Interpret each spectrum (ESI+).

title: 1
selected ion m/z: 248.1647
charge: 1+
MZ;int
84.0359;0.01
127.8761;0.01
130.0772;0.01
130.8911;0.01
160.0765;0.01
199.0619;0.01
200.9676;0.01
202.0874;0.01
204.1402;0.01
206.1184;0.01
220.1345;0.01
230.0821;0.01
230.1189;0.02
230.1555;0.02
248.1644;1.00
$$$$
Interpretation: The ion is C15H22NO2+. A better scan would help confirm this. Elutes at 0.9 min.

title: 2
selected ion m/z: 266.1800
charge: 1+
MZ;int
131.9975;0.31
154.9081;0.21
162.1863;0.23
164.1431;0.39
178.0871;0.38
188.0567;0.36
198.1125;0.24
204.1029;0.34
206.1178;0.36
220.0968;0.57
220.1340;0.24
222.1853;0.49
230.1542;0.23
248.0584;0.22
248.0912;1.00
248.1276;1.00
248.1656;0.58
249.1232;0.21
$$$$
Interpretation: No confident match or formula. Elutes at 1.4 min.

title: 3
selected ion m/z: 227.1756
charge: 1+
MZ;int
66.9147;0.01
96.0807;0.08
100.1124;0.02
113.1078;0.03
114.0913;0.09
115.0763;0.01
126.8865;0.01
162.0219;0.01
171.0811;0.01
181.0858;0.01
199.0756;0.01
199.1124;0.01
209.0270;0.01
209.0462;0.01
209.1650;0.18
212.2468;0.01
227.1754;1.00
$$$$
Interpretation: The ion is C12H23N2O2+. A better scan would help confirm this. (p = 0.94). Elutes at 2.1 min.
Peak assignments: 96.0807 C6H10N+; 100.1124 C6H14N+; 113.1078 C6H13N2+; 114.0913 C6H12NO+; 209.1650 C12H21N2O+; 227.1754 C12H23N2O2+ (precursor)

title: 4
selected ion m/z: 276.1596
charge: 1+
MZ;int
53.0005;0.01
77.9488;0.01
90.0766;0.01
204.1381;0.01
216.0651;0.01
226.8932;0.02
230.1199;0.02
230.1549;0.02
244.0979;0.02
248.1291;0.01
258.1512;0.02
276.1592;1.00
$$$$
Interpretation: Tentative composition C16H22NO3+. Elutes at 1.9 min.

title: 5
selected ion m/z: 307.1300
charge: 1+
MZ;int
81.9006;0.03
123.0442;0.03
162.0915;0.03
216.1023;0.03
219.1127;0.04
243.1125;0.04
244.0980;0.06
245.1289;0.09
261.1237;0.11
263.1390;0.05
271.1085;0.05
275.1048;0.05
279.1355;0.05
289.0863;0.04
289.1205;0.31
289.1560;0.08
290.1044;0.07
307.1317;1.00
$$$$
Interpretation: Mass differences fit NH3 to 290.1044, CO to 279.1355, 2 H2O to 271.1085, CH2O2 to 261.1237. By mass alone: 123.0442 C7H7O2+. Elutes at 2.1 min.

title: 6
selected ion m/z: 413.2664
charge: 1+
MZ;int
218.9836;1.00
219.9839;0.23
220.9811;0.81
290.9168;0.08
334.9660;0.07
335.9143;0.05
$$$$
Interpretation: The ion is C24H38NaO4+. A better scan would help confirm this. Some main peaks are unassigned, so the spectrum may be mixed. Elutes at 0.6 min.

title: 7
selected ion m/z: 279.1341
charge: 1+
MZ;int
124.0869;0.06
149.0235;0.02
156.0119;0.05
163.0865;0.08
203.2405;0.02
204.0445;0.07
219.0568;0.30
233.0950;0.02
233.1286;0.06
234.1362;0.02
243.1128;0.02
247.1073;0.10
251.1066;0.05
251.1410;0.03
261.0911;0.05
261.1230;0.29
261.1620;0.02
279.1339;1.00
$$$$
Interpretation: Tentative composition C14H19N2O4+. This spectrum alone may not be enough to confirm it. Elutes at 1.9 min.

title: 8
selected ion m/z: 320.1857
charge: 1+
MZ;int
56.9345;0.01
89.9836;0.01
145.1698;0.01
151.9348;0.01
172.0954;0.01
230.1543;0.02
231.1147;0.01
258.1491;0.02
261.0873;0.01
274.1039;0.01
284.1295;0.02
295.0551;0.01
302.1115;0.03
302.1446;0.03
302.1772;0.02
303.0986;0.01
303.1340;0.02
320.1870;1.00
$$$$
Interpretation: Tentative composition C18H26NO4+. This spectrum alone may not be enough to confirm it. Elutes at 1.2 min.

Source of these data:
Source given for the study: environmental samples
MS platform: Q Exactive
Preparation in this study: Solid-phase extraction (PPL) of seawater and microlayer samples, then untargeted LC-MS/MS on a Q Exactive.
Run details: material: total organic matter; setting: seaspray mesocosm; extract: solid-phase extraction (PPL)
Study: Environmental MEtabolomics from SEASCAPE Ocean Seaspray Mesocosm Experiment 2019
